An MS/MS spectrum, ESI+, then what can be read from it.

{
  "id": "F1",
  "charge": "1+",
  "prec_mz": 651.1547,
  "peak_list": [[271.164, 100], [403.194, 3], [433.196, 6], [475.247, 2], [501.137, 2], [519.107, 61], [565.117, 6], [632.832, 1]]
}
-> The ion is C29H31O17+. This scan alone may not settle the call. Much of the strong signal is not assigned to this ion. Elutes at 3753 s. Collision energy 35.

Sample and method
Listed for the study as a whole: Petroselinum crispum, blank sample
MS platform: LTQ-FT (Thermo Fisher Scientific)
Sample metadata: cultivar: Paramount; tissue: shoot; treatment: greenhouse grown, 34S labeled; organism: Petroselinum crispum
Dataset: LC-MS analysis of parsley
Accession: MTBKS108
